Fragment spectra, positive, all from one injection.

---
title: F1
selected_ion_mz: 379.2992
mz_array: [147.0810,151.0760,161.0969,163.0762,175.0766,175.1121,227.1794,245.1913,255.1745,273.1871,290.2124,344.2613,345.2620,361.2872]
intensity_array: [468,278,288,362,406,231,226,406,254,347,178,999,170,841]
C22H39N2O3+; most likely C22H38N2O3 as [M+H]+. No structure assigned. Retention time: 385 s.

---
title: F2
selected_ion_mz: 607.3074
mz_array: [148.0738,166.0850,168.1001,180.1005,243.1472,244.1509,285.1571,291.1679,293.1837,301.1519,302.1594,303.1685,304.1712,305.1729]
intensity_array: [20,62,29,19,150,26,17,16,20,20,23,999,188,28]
Ion formula probably C33H43N4O7+. Likely class: Tetrapyrroles and derivatives. A better scan would help confirm this. (p = 0.79). Retention time: 389 s.
Assigned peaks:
  303.1685 C17H23N2O3+
  243.1472 C15H19N2O+
  166.0850 C9H12NO2+

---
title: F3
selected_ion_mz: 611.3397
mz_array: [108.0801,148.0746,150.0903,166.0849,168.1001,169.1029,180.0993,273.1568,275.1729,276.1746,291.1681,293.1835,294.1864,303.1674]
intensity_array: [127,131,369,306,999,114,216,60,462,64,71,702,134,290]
C33H47N4O7+; most likely C33H46N4O7 as [M+H]+. No structure assigned. Likely class: Tetrapyrroles and derivatives. (p = 0.82). Retention time: 388 s.
Assigned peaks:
  291.1681 C16H23N2O3+
  166.0849 C9H12NO2+
  150.0903 C9H12NO+
  148.0746 C9H10NO+
  108.0801 C7H10N+

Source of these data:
The study covers: Homo sapiens, Rattus norvegicus
Mass spectrometer: maXis
Preparation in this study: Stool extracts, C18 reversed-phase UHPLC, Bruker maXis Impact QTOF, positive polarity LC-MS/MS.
Material: stool
Method: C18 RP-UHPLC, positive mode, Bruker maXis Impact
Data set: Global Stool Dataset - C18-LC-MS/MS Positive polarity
Tags: Stool
